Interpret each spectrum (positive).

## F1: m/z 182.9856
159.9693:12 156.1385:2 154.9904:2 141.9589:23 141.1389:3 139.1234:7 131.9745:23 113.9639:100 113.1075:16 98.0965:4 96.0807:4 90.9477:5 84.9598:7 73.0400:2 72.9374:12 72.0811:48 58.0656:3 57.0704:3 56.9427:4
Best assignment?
Probably not a sample metabolite as such: iron adduct ion, FeC5H7N2O2+. Retention 3.7 min.

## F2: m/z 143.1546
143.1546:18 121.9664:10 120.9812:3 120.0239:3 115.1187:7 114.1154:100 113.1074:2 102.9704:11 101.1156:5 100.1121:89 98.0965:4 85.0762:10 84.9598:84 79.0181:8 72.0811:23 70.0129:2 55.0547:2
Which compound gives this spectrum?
C8H19N2+; most likely C8H18N2 as [M+H]+. No structure assigned. Retention 3.7 min.
Peaks:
  m/z 143.1546 C8H19N2+ precursor
  m/z 100.1121 C6H14N+ loss of C2H5N
  m/z 98.0965 C6H12N+ loss of C2H7N
  m/z 85.0762 C4H9N2+ loss of C4H10
  m/z 72.0811 C4H10N+ loss of C4H9N

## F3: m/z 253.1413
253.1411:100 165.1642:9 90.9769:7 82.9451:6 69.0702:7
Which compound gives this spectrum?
Tentative composition C12H22NaO4+. Retention 3.8 min.
Peaks:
  m/z 253.1411 C12H22NaO4+ precursor
  m/z 69.0702 C5H9+ loss of C7H13NaO4
Structure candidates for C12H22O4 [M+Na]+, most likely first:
  CC1CCC(C(C)C)C(OC(=O)C(O)O)C1 0.14
  other 0.86

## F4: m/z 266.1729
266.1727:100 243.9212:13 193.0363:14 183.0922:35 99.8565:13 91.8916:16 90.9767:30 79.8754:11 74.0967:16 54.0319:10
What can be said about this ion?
Ion formula C13H25NNaO3+; adduct and structure open. Another ion of the same compound would help confirm this. Much of the strong signal is not assigned to this ion. Retention 3.8 min.

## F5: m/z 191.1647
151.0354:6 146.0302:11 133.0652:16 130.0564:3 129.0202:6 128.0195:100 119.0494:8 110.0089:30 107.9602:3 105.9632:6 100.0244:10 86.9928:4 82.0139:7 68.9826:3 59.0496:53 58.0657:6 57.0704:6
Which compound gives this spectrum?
C10H23O3+; most likely C10H22O3 as [M+H]+. No structure assigned. Much of the strong signal is not assigned to this ion. Retention 3.6 min.

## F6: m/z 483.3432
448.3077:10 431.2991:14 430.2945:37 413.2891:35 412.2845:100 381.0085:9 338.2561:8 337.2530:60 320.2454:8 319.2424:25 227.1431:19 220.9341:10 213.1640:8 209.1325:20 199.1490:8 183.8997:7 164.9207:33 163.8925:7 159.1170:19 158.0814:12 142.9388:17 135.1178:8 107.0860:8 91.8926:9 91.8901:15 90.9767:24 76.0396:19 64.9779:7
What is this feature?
Tentatively glycocholic acid, CC(CCC(=O)NCC(=O)O)C1CCC2C3C(O)CC4CC(O)CCC4(C)C3CC(O)C12C (C26H43NO6, [M+NH4]+). Likely class: Steroids and steroid derivatives. Retention 3.9 min.
Peaks:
  m/z 448.3077 C26H42NO5+ loss of H2O + NH3
  m/z 430.2945 C26H40NO4+ loss of 2 H2O + NH3
  m/z 412.2845 C26H38NO3+ loss of H9NO3
  m/z 337.2530 C24H33O+ loss of C2H14N2O5
  m/z 319.2424 C24H31+ loss of C2H16N2O6
  m/z 227.1431 C16H19O+
  m/z 213.1640 C16H21+
  m/z 209.1325 C16H17+
  m/z 199.1490 C15H19+
  m/z 159.1170 C12H15+
  m/z 158.0814 C7H12NO3+
  m/z 135.1178 C10H15+
  m/z 107.0860 C8H11+
  m/z 76.0396 C2H6NO2+
Structure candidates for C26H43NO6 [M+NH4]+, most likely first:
  glycocholic acid, CC(CCC(=O)NCC(=O)O)C1CCC2C3C(O)CC4CC(O)CCC4(C)C3CC(O)C12C 0.68
  glycohyocholic acid, CC(CCC(=O)NCC(=O)O)C1CCC2C3C(O)C(O)C4CC(O)CCC4(C)C3CCC12C 0.06
  CC(CCC(=O)NCC(=O)O)C1CCC2C3(O)CCC4CC(O)CCC4(C)C3CC(O)C12C 0.03
  other 0.23

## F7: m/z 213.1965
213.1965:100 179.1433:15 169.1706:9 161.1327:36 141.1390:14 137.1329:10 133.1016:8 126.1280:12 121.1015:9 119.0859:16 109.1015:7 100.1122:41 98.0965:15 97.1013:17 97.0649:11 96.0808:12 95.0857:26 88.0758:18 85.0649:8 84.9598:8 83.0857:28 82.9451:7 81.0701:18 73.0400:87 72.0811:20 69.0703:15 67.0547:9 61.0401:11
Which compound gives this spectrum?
C12H25N2O+; most likely C12H24N2O as [M+H]+. No structure assigned. Retention 3.7 min.
Peaks:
  m/z 213.1965 C12H25N2O+ precursor
  m/z 169.1706 C10H21N2+ loss of C2H4O
  m/z 141.1390 C8H17N2+ loss of C4H8O
  m/z 137.1329 C10H17+ loss of C2H8N2O
  m/z 126.1280 C8H16N+ loss of C4H9NO
  m/z 121.1015 C9H13+ loss of C3H12N2O
  m/z 109.1015 C8H13+ loss of C4H12N2O
  m/z 100.1122 C6H14N+ loss of C6H11NO
  m/z 98.0965 C6H12N+ loss of C6H13NO
  m/z 97.1013 C7H13+ loss of C5H12N2O
  m/z 97.0649 C6H9O+ loss of C6H16N2
  m/z 96.0808 C6H10N+ loss of C6H15NO
  m/z 95.0857 C7H11+ loss of C5H14N2O
  m/z 88.0758 C4H10NO+ loss of C8H15N
  m/z 85.0649 C5H9O+ loss of C7H16N2
  m/z 83.0857 C6H11+ loss of C6H14N2O
  m/z 81.0701 C6H9+ loss of C6H16N2O
  m/z 73.0400 C2H5N2O+ loss of C10H20
  m/z 72.0811 C4H10N+ loss of C8H15NO
  m/z 69.0703 C5H9+ loss of C7H16N2O
  m/z 67.0547 C5H7+ loss of C7H18N2O

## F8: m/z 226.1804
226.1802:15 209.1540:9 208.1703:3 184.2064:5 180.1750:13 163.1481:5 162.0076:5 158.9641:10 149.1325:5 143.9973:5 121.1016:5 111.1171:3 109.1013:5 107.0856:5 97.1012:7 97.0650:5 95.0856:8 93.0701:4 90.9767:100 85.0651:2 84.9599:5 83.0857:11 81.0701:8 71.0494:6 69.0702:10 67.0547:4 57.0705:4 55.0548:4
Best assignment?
Tentative composition C13H24NO2+. Much of the strong signal is not assigned to this ion. Retention 3.8 min.

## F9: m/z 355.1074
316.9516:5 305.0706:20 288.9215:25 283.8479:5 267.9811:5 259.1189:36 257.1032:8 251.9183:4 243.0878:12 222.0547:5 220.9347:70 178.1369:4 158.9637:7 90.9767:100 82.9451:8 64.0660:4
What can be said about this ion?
Ion formula C14H19N4O5S+; adduct and structure open. A better scan would help confirm this. Much of the strong signal is not assigned to this ion. Retention 3.8 min.

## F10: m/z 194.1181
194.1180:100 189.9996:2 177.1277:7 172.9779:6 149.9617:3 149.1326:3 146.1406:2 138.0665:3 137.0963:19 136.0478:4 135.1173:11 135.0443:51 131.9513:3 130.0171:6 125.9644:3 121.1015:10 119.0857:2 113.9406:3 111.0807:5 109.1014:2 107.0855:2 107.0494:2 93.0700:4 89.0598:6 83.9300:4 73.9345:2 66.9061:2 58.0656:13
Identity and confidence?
C11H16NO2+; most likely C11H15NO2 as [M+H]+. No structure assigned. Retention 3.6 min.
Peaks:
  m/z 194.1180 C11H16NO2+ precursor
  m/z 137.0963 C9H13O+ loss of C2H3NO
  m/z 135.1173 C10H15+ loss of CHNO2
  m/z 135.0443 C8H7O2+ loss of C3H9N
  m/z 121.1015 C9H13+ loss of C2H3NO2
  m/z 119.0857 C9H11+ loss of C2H5NO2
  m/z 111.0807 C7H11O+ loss of C4H5NO
  m/z 109.1014 C8H13+ loss of C3H3NO2
  m/z 107.0494 C7H7O+ loss of C4H9NO
  m/z 93.0700 C7H9+ loss of C4H7NO2
  m/z 58.0656 C3H8N+ loss of C8H8O2

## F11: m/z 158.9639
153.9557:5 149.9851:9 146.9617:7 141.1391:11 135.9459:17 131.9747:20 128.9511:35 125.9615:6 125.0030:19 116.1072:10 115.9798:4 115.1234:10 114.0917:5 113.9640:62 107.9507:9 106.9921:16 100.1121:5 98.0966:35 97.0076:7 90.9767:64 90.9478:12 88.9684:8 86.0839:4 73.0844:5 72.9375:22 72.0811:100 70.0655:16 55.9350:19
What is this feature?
Likely inorganic or metal-containing ion. A better scan would help confirm this. Retention 3.8 min.

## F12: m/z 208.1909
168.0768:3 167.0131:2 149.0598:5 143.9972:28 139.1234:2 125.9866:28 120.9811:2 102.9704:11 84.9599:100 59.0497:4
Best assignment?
Tentative composition C10H26NO3+. A better scan would help confirm this. Much of the strong signal is not assigned to this ion. Retention 3.7 min.

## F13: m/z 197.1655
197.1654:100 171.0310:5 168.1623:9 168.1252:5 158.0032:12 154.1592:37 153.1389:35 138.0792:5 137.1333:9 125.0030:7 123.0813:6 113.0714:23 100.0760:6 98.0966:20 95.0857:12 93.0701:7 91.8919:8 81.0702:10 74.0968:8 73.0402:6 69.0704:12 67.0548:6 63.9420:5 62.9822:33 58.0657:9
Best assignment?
Tentative composition C11H21N2O+. Retention 3.8 min.
Peaks:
  m/z 197.1654 C11H21N2O+ precursor
  m/z 154.1592 C10H20N+ loss of HNCO
  m/z 153.1389 C9H17N2+ loss of C2H4O
  m/z 137.1333 C10H17+ loss of CH4N2O
  m/z 123.0813 C8H11O+ loss of C3H10N2
  m/z 113.0714 C5H9N2O+ loss of C6H12
  m/z 100.0760 C5H10NO+ loss of C6H11N
  m/z 98.0966 C6H12N+ loss of C5H9NO
  m/z 95.0857 C7H11+ loss of C4H10N2O
  m/z 93.0701 C7H9+ loss of C4H12N2O
  m/z 81.0702 C6H9+ loss of C5H12N2O
  m/z 74.0968 C4H12N+ loss of C7H9NO
  m/z 73.0402 C2H5N2O+ loss of C9H16
  m/z 69.0704 C5H9+ loss of C6H12N2O
  m/z 67.0548 C5H7+ loss of C6H14N2O
  m/z 58.0657 C3H8N+ loss of C8H13NO
Structure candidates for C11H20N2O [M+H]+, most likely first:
  CC(C)=CCCC(C)=CCNC(N)=O (in silico) 0.15
  other 0.85

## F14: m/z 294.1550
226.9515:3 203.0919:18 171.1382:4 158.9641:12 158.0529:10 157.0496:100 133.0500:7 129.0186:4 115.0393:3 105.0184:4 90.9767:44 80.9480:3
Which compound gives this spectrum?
[M+NH4]+ of C12H20O7, probably Triethyl citrate, CCOC(=O)CC(O)(CC(=O)OCC)C(=O)OCC. Likely class: Carboxylic acids and derivatives. Retention 3.7 min.
Peaks:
  m/z 203.0919 C9H15O5+ loss of C3H9NO2
  m/z 157.0496 C7H9O4+ loss of C5H15NO3
  m/z 133.0500 C5H9O4+ loss of C7H15NO3
  m/z 129.0186 C5H5O4+ loss of C7H19NO3
Structure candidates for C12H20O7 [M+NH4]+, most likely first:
  Triethyl citrate, CCOC(=O)CC(O)(CC(=O)OCC)C(=O)OCC 0.89
  other 0.11

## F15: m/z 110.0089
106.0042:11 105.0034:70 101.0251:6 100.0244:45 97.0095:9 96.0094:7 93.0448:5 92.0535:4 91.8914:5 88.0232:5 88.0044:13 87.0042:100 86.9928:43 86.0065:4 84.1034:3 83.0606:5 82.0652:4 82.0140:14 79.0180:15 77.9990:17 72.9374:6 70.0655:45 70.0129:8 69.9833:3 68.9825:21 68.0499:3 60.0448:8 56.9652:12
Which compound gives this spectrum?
Probably not a sample metabolite as such: magnesium adduct ion, MgC3H4NO2+. Retention 3.7 min.

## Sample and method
Organism: Homo sapiens
MS platform: Q Exactive
Material: serum
Dataset: U19 T1000 Serum Untargeted Metabolomics
Keywords: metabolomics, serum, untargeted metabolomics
